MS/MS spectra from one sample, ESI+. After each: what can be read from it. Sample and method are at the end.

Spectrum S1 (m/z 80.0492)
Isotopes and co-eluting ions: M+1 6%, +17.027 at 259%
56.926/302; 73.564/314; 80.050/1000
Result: Composition C5H6N+; not identified further. May be an in-source fragment. tR 5.7 min. Collision energy 50.

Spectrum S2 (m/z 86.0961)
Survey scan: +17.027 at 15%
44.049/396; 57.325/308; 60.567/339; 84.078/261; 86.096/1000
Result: Composition C5H12N+; not identified further. May be an in-source fragment. tR 5.7 min. Collision energy 50.

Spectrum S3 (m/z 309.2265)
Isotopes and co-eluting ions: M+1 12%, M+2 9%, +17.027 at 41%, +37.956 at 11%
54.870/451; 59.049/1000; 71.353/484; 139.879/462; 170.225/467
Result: Composition C15H33O6+; not identified further. This scan alone may not settle the call. tR 5.7 min. Collision energy 50.

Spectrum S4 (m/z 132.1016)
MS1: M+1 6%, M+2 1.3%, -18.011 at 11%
52.967/79; 56.801/92; 62.329/76; 66.477/83; 81.716/98; 86.096/1000 C5H12N+; 109.262/94
Result: Ion C6H14NO2+, likely [M+H]+ of C6H13NO2; structure open. This scan alone may not settle the call. tR 5.7 min. Collision energy 50.
Chance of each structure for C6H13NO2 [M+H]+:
Isoleucine, CCC(C)C(N)C(=O)O, p=0.23
Leucine, CC(C)CC(N)C(=O)O, p=0.04
other, p=0.73

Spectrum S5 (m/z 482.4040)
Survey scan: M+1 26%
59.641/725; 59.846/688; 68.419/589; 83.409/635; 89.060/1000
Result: Ion formula probably C25H56NO7+. This scan alone may not settle the call. Some main peaks are unassigned, so the spectrum may be mixed. tR 5.7 min. Collision energy 50.

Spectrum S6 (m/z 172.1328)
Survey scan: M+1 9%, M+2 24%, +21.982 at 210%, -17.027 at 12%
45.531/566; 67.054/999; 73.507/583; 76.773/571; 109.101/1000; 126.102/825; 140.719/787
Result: Composition C9H18NO2+; not identified further. Some main peaks are unassigned, so the spectrum may be mixed. tR 5.7 min. Collision energy 50.

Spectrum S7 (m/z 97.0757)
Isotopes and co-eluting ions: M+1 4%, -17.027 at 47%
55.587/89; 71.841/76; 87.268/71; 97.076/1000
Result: Composition C5H9N2+; not identified further. This scan alone may not settle the call. tR 5.7 min. Collision energy 50.

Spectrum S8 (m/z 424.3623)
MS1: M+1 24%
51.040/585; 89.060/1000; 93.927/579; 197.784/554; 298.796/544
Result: Ion formula probably C22H50NO6+. This scan alone may not settle the call. Some main peaks are unassigned, so the spectrum may be mixed. tR 5.7 min. Collision energy 50.

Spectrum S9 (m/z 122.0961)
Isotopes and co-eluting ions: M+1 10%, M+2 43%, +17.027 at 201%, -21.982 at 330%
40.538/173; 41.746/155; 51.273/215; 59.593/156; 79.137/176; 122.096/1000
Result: Ion formula probably C8H12N+. This scan alone may not settle the call. tR 5.6 min. Collision energy 50.

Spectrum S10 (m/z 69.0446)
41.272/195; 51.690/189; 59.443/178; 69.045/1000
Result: Composition C3H5N2+; not identified further. May be an in-source fragment. tR 5.7 min. Collision energy 50.

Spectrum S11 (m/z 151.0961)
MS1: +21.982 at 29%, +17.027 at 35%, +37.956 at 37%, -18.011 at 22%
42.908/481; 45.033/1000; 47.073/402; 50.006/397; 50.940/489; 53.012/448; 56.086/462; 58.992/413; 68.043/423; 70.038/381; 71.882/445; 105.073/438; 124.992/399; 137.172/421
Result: Ion formula probably C6H15O4+. Some main peaks are unassigned, so the spectrum may be mixed. tR 5.6 min. Collision energy 50.

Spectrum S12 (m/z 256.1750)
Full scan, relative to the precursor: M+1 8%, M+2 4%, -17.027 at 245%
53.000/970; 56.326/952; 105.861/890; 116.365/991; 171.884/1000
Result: Composition C10H26NO6+; not identified further. Another ion of the same compound would help confirm this. Some main peaks are unassigned, so the spectrum may be mixed. tR 5.7 min. Collision energy 50.

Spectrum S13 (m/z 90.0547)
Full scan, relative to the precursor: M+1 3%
44.049/1000 C2H6N+; 50.790/105; 55.150/99; 55.613/101; 72.081/333
Result: [M+H]+ of C3H7NO2; best candidate, uncertain: Alanine, CC(N)C(=O)O. Likely class: Carboxylic acids and derivatives. tR 5.7 min. Collision energy 50.
Chance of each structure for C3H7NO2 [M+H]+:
Alanine, CC(N)C(=O)O, p=0.51
Sarcosine, CNCC(=O)O, p=0.13
other, p=0.36

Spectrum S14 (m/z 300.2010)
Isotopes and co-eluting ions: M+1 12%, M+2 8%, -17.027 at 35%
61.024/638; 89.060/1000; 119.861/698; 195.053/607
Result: Ion formula probably C12H30NO7+. Another ion of the same compound would help confirm this. Some main peaks are unassigned, so the spectrum may be mixed. tR 5.7 min. Collision energy 50.

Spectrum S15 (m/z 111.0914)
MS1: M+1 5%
56.545/28; 70.065/166 C4H8N+; 111.092/1000 C6H11N2+ precursor
Result: Composition C6H11N2+; not identified further. This scan alone may not settle the call. tR 5.7 min. Collision energy 50.

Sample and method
MS platform: Thermo Orbitrap Exploris 240
Run type: blank
Project: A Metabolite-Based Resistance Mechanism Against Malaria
